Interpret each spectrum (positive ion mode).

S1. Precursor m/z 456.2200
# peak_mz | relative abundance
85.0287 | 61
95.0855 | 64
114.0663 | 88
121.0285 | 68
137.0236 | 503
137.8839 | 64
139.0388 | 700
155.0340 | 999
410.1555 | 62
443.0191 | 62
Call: C22H34NO9+; most likely C22H30O9 as [M+NH4]+. No structure assigned. Confidence 0.83. Retention 5.2 min.
Peak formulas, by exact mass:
155.0340 = C7H7O4+
139.0388 = C7H7O3+
137.0236 = C7H5O3+
121.0285 = C7H5O2+
95.0855 = C7H11+
85.0287 = C4H5O2+

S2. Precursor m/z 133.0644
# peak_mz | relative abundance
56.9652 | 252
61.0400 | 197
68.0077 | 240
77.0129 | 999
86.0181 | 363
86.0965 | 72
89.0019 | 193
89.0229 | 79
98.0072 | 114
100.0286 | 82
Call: Best ion formula, uncertain: C9H9O+. May be an in-source fragment. Some main peaks are unassigned, so the spectrum may be mixed. Retention 5.4 min.

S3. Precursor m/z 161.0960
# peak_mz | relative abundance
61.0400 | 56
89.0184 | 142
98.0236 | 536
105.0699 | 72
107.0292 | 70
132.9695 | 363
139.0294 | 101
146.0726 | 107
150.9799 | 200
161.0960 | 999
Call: Best ion formula, uncertain: C11H13O+. Some main peaks are unassigned, so the spectrum may be mixed. Retention 5.0 min.

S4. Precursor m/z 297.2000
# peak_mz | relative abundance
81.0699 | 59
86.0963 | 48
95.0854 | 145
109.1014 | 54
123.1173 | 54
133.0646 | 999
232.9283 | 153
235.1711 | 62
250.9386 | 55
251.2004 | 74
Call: Fragments with one fitting formula: 123.1173 C9H15+, 109.1014 C8H13+, 95.0854 C7H11+, 81.0699 C6H9+. Retention 5.3 min.

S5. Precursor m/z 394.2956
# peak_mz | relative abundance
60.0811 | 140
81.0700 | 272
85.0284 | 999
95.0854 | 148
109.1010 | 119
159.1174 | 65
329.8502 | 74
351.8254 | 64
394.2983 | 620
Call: Candidate ion formulas, none certain: C23H40NO4+ (85% of fragment height). Under C23H40NO4+: fragments: 159.1174 C12H15+, 109.1010 C8H13+, 95.0854 C7H11+, 85.0284 C4H5O2+, 81.0700 C6H9+, 60.0811 C3H10N+. Retention 5.4 min.

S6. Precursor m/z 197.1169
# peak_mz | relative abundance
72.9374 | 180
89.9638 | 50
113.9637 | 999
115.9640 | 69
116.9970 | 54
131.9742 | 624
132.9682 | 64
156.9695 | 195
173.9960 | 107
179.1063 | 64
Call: Best ion formula, uncertain: C11H17O3+. Some main peaks are unassigned, so the spectrum may be mixed. Retention 5.6 min.

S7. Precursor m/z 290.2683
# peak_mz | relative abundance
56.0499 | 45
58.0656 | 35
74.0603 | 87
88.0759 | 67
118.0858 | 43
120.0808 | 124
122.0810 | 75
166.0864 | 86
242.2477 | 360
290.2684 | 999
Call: C16H36NO3+; most likely C16H35NO3 as [M+H]+. No structure assigned. Class: Organonitrogen compounds. Confidence 0.86. Retention 5.0 min.
Chance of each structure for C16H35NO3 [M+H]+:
N,N-bis(2-hydroxyethyl)dodecan-1-amine oxide, CCCCCCCCCCCC[N+]([O-])(CCO)CCO 0.49
none of these 0.51
Peak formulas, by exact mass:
290.2684 = precursor
242.2477 = C15H32NO+ (CH4O2 lost)
122.0810 = C4H12NO3+
118.0858 = C5H12NO2+
88.0759 = C4H10NO+
74.0603 = C3H8NO+
58.0656 = C3H8N+
56.0499 = C3H6N+

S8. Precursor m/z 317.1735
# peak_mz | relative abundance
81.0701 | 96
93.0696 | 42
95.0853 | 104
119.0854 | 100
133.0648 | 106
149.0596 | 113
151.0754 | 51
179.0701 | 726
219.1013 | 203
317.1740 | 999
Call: C19H25O4+; most likely C19H24O4 as [M+H]+. No structure assigned. Confidence 0.82. Retention 5.3 min.
Peak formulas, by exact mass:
317.1740 = precursor
219.1013 = C13H15O3+ (C6H10O lost)
179.0701 = C10H11O3+
151.0754 = C9H11O2+
149.0596 = C9H9O2+
133.0648 = C9H9O+
119.0854 = C9H11+
95.0853 = C7H11+
93.0696 = C7H9+
81.0701 = C6H9+

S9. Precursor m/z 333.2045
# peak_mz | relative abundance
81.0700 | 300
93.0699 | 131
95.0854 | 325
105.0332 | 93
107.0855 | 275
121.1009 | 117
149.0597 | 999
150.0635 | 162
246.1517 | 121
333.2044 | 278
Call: C18H30NaO4+; most likely C18H30O4 as [M+Na]+. No structure assigned. Confidence 0.73. Retention 4.9 min.
Peak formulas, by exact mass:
333.2044 = precursor
149.0597 = C9H9O2+
121.1009 = C9H13+
107.0855 = C8H11+
105.0332 = C7H5O+
95.0854 = C7H11+
93.0699 = C7H9+
81.0700 = C6H9+

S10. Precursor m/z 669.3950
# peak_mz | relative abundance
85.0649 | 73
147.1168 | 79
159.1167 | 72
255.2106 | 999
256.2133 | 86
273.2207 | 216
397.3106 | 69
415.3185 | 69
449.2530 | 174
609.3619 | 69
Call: Candidate ion formulas, none certain: C34H57N2O11+ (95% of fragment height). Fragments with one fitting formula: 159.1167 C12H15+, 147.1168 C11H15+, 85.0649 C5H9O+. Retention 5.5 min.

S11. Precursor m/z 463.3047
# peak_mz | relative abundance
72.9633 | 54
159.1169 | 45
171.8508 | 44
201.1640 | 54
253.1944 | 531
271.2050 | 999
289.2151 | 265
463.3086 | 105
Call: C27H43O6+; most likely C27H42O6 as [M+H]+. No structure assigned. Confidence 0.85. Retention 5.6 min.
Peak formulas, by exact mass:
463.3086 = precursor
289.2151 = C19H29O2+
271.2050 = C19H27O+
253.1944 = C19H25+
201.1640 = C15H21+
159.1169 = C12H15+

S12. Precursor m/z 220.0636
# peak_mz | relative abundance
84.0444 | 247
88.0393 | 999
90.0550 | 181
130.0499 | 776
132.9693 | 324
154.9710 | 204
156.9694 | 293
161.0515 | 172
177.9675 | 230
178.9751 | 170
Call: C8H14NO4S+; most likely C8H13NO4S as [M+H]+. No structure assigned. Class: Carboxylic acids and derivatives. Confidence 0.79. Retention 5.9 min.
Peak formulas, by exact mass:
130.0499 = C5H8NO3+ (C3H6OS lost)
90.0550 = C3H8NO2+
88.0393 = C3H6NO2+
84.0444 = C4H6NO+

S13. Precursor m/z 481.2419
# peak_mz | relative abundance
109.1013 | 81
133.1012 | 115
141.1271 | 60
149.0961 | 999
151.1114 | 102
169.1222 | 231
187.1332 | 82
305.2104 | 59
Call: Candidate ion formulas, none certain: C25H37O9+ (82% of fragment height). Top candidate: [M+H]+ of C25H36O9. Under C25H37O9+: main product ions: 305.2104 C19H29O3+, 187.1332 C10H19O3+, 169.1222 C10H17O2+, 151.1114 C10H15O+, 149.0961 C10H13O+, 141.1271 C9H17O+, 133.1012 C10H13+, 109.1013 C8H13+. Retention 5.5 min.

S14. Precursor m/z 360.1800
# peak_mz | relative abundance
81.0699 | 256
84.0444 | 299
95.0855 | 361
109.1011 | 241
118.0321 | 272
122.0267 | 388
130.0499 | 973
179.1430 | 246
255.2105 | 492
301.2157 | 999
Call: Fragments with one fitting formula: 130.0499 C5H8NO3+, 109.1011 C8H13+, 95.0855 C7H11+, 84.0444 C4H6NO+, 81.0699 C6H9+. Commonly read as 84.0444 (glutamate or glutamine fragment), though other structures fit. Retention 5.0 min.

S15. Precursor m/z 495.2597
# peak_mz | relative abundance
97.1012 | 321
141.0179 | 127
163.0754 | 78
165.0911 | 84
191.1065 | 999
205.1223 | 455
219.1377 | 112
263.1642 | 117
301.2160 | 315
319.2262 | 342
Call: Candidate ion formulas, none certain: C26H39O9+ (92% of fragment height); C27H35N4O5+ (100% of fragment height). Fragments with one fitting formula: 97.1012 C7H13+. Retention 5.2 min.

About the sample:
Species: Homo sapiens
Mass spectrometer: Q Exactive
Preparation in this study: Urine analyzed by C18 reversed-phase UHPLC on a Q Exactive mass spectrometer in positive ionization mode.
Study design: Urine metabolomics of children and adolescents comparing healthy participants with those with type 1 diabetes. Untargeted LC-MS/MS profiling of urine samples, with solvent blanks, washes and standard mixes as controls.
Clinical group: healthy
Material: urine
Method: C18 RP-UHPLC positive mode, Q Exactive
Project: SEED Grants - - Urine
Accession: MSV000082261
